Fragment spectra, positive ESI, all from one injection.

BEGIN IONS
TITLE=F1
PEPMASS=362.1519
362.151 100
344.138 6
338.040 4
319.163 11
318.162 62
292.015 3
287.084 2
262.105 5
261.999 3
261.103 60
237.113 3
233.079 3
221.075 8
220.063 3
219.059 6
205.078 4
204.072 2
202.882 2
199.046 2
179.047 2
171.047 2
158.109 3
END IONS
Likely Levofloxacin, CC1COc2c(N3CCN(C)CC3)c(F)cc3c(=O)c(C(=O)O)cn1c23 (C18H20FN3O4, [M+H]+). Likely class: Quinolines and derivatives. Confidence 0.88. It comes off at 171 s.
Ranked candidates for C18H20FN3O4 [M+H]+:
  Levofloxacin, CC1COc2c(N3CCN(C)CC3)c(F)cc3c(=O)c(C(=O)O)cn1c23: 0.88
  not listed: 0.12
Peak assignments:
  m/z 158.109 C7H13FN3+
  m/z 205.078 C11H10FN2O+
  m/z 219.059 C16H8F+
  m/z 221.075 C16H10F+
  m/z 237.113 C13H17O4+
  m/z 318.162 C17H21FN3O2+
  m/z 344.138 C18H19FN3O3+
  m/z 362.151 C18H21FN3O4+ (precursor)

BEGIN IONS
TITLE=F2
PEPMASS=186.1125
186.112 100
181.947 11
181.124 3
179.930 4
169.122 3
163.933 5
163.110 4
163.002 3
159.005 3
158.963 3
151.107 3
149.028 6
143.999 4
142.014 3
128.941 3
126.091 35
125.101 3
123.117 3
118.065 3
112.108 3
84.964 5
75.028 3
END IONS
Likely formula C9H15NO3 ([M+H]+, ion C9H16NO3+). It comes off at 176 s.

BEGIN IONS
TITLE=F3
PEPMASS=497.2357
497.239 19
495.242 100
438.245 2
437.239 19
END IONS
Ion formula probably C20H42KO11+. This ion alone may not settle the call. Some main peaks are unassigned, so the spectrum may be mixed. It comes off at 177 s.

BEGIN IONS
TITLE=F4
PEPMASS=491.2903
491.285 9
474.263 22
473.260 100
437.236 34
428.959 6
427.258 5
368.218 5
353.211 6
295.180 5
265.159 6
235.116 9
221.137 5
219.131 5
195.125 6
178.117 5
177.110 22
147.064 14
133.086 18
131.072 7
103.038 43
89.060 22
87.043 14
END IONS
Ion formula probably C28H44O5P+. The call may need more than this one scan. It comes off at 177 s.

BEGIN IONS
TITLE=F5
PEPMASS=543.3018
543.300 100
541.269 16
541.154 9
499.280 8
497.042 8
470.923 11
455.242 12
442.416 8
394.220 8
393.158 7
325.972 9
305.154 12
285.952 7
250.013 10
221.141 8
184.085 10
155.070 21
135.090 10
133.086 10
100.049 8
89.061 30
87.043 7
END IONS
Ion formula probably C24H47O13+. A better scan would help confirm this. It comes off at 180 s.

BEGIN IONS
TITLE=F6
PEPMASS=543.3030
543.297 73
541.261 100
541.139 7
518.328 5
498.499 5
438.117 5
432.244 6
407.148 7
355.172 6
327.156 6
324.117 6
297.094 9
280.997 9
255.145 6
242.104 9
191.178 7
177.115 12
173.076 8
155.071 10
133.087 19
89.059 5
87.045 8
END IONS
Ion formula probably C24H47O13+. A better scan would help confirm this. It comes off at 181 s.

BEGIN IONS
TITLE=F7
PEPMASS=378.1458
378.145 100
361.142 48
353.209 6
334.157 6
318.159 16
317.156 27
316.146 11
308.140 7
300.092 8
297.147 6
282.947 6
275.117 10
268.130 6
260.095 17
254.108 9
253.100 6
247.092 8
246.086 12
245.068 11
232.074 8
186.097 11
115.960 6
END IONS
Likely Levofloxacin N-oxide, CC1COc2c(N3CC[N+](C)([O-])CC3)c(F)cc3c(=O)c(C(=O)O)cn1c23 or a close isomer (C18H20FN3O5, [M+H]+). Likely class: Quinolines and derivatives. Confidence 0.75. It comes off at 182 s.
Ranked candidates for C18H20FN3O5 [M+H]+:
  Levofloxacin N-oxide, CC1COc2c(N3CC[N+](C)([O-])CC3)c(F)cc3c(=O)c(C(=O)O)cn1c23: 0.43
  CC1COc2c(F)c(N3CC[N+](C)([O-])CC3)cc3c(=O)c(C(=O)O)cn1c23 (in silico): 0.05
  CC1COc2c([N+]3([O-])CCN(C)CC3)c(F)cc3c(=O)c(C(=O)O)cn1c23: 0.03
  not listed: 0.49
Peak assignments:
  m/z 246.086 C12H12N3O3+
  m/z 254.108 C15H13FN3+
  m/z 275.117 C15H16FN2O2+
  m/z 316.146 C17H19FN3O2+
  m/z 334.157 C17H21FN3O3+
  m/z 361.142 C18H20FN3O4+•
  m/z 378.145 C18H21FN3O5+ (precursor)

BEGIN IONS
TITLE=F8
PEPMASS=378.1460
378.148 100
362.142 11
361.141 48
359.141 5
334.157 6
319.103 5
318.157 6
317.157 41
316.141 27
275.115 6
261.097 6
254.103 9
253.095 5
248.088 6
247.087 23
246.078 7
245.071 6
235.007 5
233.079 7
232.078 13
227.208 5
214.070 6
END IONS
Tentatively Levofloxacin N-oxide, CC1COc2c(N3CC[N+](C)([O-])CC3)c(F)cc3c(=O)c(C(=O)O)cn1c23 (C18H20FN3O5, [M+H]+). Likely class: Quinolines and derivatives. Confidence 0.68. It comes off at 183 s.
Ranked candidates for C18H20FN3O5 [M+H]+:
  Levofloxacin N-oxide, CC1COc2c(N3CC[N+](C)([O-])CC3)c(F)cc3c(=O)c(C(=O)O)cn1c23: 0.68
  CC1COc2c(N3CCN(C)CC3)c(F)cc3c2[N+]1([O-])C=C(C(=O)O)C3=O: 0.05
  not listed: 0.27
Peak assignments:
  m/z 214.070 C9H12NO5+
  m/z 233.079 C13H13O4+
  m/z 253.095 C15H13N2O2+
  m/z 254.103 C12H16NO5+
  m/z 334.157 C17H21FN3O3+
  m/z 361.141 C18H20FN3O4+•
  m/z 378.148 C18H21FN3O5+ (precursor)

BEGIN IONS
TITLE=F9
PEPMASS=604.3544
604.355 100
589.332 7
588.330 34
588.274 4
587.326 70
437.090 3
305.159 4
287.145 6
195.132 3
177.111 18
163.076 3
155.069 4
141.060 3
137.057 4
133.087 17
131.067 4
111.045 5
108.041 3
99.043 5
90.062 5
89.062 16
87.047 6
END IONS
Likely formula C26H50O14 ([M+NH4]+, ion C26H54NO14+). A better scan would help confirm this. Confidence 0.90. It comes off at 184 s.
Peak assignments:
  m/z 99.043 C5H7O2+
  m/z 155.069 C8H11O3+
  m/z 177.111 C8H17O4+
  m/z 305.159 C14H25O7+
  m/z 587.326 C26H51O14+
  m/z 604.355 C26H54NO14+ (precursor)

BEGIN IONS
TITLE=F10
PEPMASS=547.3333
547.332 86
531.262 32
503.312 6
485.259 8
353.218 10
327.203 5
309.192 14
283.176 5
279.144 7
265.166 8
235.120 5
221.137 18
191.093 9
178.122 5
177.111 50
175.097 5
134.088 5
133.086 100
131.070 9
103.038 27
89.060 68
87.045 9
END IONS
Tentatively dodecaethylene glycol, OCCOCCOCCOCCOCCOCCOCCOCCOCCOCCOCCOCCO (C24H50O13, [M+H]+). Likely class: Organooxygen compounds. Confidence 0.68. It comes off at 185 s.
Ranked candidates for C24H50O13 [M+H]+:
  dodecaethylene glycol, OCCOCCOCCOCCOCCOCCOCCOCCOCCOCCOCCOCCO: 0.68
  not listed: 0.32
Peak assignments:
  m/z 87.045 C4H7O2+
  m/z 89.060 C4H9O2+
  m/z 103.038 C4H7O3+
  m/z 131.070 C6H11O3+
  m/z 133.086 C6H13O3+
  m/z 175.097 C8H15O4+
  m/z 177.111 C8H17O4+
  m/z 221.137 C10H21O5+
  m/z 265.166 C12H25O6+
  m/z 279.144 C12H23O7+
  m/z 283.176 C12H27O7+
  m/z 353.218 C16H33O8+
  m/z 485.259 C21H41O12+
  m/z 547.332 C24H51O13+ (precursor)

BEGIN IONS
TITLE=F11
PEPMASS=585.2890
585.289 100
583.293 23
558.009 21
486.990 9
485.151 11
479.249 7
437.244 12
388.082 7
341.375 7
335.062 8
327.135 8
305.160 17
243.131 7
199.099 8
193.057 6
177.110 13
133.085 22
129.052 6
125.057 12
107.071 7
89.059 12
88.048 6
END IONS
Ion formula probably C24H50KO13+. A better scan would help confirm this. It comes off at 185 s.

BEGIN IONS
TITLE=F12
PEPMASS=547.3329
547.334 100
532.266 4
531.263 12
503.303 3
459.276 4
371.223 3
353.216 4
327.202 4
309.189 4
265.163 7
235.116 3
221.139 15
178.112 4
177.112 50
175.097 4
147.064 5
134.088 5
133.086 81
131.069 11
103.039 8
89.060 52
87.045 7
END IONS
Tentatively dodecaethylene glycol, OCCOCCOCCOCCOCCOCCOCCOCCOCCOCCOCCOCCO (C24H50O13, [M+H]+). Likely class: Organooxygen compounds. Confidence 0.70. It comes off at 186 s.
Ranked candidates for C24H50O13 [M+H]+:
  dodecaethylene glycol, OCCOCCOCCOCCOCCOCCOCCOCCOCCOCCOCCOCCO: 0.70
  not listed: 0.30
Peak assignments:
  m/z 89.060 C4H9O2+
  m/z 103.039 C4H7O3+
  m/z 131.069 C6H11O3+
  m/z 133.086 C6H13O3+
  m/z 147.064 C6H11O4+
  m/z 175.097 C8H15O4+
  m/z 177.112 C8H17O4+
  m/z 221.139 C10H21O5+
  m/z 235.116 C10H19O6+
  m/z 265.163 C12H25O6+
  m/z 309.189 C14H29O7+
  m/z 327.202 C14H31O8+
  m/z 353.216 C16H33O8+
  m/z 503.303 C22H47O12+
  m/z 547.334 C24H51O13+ (precursor)

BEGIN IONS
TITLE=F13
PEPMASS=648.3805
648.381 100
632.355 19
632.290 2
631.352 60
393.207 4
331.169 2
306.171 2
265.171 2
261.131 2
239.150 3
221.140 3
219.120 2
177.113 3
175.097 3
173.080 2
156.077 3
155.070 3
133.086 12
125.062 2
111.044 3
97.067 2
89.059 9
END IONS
Likely formula C28H54O15 ([M+NH4]+, ion C28H58NO15+). Confidence 0.89. It comes off at 187 s.
Ranked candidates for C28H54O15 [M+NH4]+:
  OCCOCCOCCOCCOCCOCCOC1COC2C(OCCOCCOCCOCCOCCO)COC12 (in silico): 0.08
  O=C(O)CCCCC(=O)OCCOCCOCCOCCOCCOCCOCCOCCOCCOCCOCCO: 0.05
  not listed: 0.87
Peak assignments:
  m/z 89.059 C4H9O2+
  m/z 111.044 C6H7O2+
  m/z 133.086 C6H13O3+
  m/z 155.070 C8H11O3+
  m/z 175.097 C8H15O4+
  m/z 177.113 C8H17O4+
  m/z 631.352 C28H55O15+
  m/z 648.381 C28H58NO15+ (precursor)

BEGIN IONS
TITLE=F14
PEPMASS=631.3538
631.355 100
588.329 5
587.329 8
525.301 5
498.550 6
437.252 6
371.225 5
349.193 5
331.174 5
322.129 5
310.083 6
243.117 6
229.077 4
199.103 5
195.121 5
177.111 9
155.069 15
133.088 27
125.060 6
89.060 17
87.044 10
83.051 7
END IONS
Ion formula probably C28H55O15+. A better scan would help confirm this. It comes off at 188 s.

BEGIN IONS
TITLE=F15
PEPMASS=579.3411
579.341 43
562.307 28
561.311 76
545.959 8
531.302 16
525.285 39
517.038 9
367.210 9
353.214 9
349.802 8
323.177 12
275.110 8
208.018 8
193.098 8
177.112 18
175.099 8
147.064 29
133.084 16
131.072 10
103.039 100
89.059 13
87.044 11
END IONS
Low-mass fragments fit 103.039 C4H7O3+, 89.059 C4H9O2+, 87.044 C4H7O2+. No formula scored well. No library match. It comes off at 188 s.

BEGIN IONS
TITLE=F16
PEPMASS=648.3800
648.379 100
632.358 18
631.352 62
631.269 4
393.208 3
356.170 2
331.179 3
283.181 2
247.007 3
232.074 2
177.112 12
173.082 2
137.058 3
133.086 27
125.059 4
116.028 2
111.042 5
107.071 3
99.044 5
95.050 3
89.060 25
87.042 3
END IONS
Likely formula C28H54O15 ([M+NH4]+, ion C28H58NO15+). Confidence 0.89. It comes off at 188 s.
Ranked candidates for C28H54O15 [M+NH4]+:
  OCCOCCOCCOCCOCCOCCOC1COC2C(OCCOCCOCCOCCOCCO)COC12 (in silico): 0.08
  O=C(O)CCCCC(=O)OCCOCCOCCOCCOCCOCCOCCOCCOCCOCCOCCO: 0.05
  not listed: 0.87
Peak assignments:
  m/z 89.060 C4H9O2+
  m/z 95.050 C6H7O+
  m/z 99.044 C5H7O2+
  m/z 107.071 C4H11O3+
  m/z 125.059 C7H9O2+
  m/z 133.086 C6H13O3+
  m/z 177.112 C8H17O4+
  m/z 247.007 C8H7O9+
  m/z 631.352 C28H55O15+
  m/z 648.379 C28H58NO15+ (precursor)

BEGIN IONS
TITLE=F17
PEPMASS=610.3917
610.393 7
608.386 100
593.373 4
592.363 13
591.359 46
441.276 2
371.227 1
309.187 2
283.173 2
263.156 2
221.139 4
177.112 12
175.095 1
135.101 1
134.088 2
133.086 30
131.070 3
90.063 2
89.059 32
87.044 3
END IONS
Tentatively HO-PEG13-OH, OCCOCCOCCOCCOCCOCCOCCOCCOCCOCCOCCOCCOCCO (C26H54O14, [M+NH4]+). What was isolated is the M+2 isotope of that ion. Confidence 0.51. It comes off at 190 s.

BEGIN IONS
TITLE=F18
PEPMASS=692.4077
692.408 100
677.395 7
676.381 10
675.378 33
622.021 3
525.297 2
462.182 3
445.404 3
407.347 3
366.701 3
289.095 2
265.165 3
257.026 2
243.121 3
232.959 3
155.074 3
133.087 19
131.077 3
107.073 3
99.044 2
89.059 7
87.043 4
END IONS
Ion formula C30H62NO16+; adduct and structure open. A better scan would help confirm this. It comes off at 191 s.

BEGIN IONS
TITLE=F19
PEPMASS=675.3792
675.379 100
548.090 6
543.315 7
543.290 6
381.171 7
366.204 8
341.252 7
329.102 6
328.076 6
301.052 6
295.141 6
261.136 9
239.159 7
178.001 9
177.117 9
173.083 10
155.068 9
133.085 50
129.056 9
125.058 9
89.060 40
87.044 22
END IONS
Ion formula probably C30H59O16+. It comes off at 191 s.

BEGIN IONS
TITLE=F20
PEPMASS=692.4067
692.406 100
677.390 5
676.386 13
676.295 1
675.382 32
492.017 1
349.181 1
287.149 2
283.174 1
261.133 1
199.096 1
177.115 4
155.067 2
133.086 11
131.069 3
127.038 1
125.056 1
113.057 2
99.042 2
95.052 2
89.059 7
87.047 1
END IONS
Likely formula C30H58O16 ([M+NH4]+, ion C30H62NO16+). Confidence 0.88. It comes off at 192 s.
Ranked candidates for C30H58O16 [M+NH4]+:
  OCCOCCOCCOCCOCCOCCOC1COC2C(OCCOCCOCCOCCOCCOCCO)COC12 (in silico): 0.08
  O=C(O)CCCCC(=O)OCCOCCOCCOCCOCCOCCOCCOCCOCCOCCOCCOCCO: 0.04
  O=C(CCCCC(=O)OCCOCCOCCOCCOCCOCCO)OCCOCCOCCOCCOCCOCCO (in silico): 0.03
  not listed: 0.85
Peak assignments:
  m/z 89.059 C4H9O2+
  m/z 133.086 C6H13O3+
  m/z 177.115 C11H15NO+•
  m/z 199.096 C10H15O4+
  m/z 261.133 C12H21O6+
  m/z 283.174 C12H27O7+
  m/z 287.149 C14H23O6+
  m/z 675.382 C30H59O16+
  m/z 692.406 C30H62NO16+ (precursor)

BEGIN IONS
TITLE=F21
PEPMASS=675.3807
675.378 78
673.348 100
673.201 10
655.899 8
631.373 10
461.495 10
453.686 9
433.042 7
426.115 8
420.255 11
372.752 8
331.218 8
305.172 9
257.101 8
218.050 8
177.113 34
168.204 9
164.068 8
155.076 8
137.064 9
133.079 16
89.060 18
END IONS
Ion formula probably C30H59O16+. A better scan would help confirm this. It comes off at 193 s.

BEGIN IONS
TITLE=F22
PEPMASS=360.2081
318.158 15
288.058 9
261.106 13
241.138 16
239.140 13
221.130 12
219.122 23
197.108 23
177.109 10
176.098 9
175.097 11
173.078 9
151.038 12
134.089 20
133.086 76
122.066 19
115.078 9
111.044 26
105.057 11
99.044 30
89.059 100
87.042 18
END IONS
Low-mass fragments fit 89.059 C4H9O2+. Often a marker: 89.059 (polyethylene glycol unit); isomers are possible. No formula scored well. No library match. It comes off at 196 s.

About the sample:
Species: Homo sapiens
Acquired on: maXis
Study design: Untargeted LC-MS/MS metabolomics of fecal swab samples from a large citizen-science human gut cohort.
Material: feces
Extract: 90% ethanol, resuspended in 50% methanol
Clinical group: unhealthy (not otherwise specified)
Data set: AmericanGut3K dataset
Keywords: Fecal
Repository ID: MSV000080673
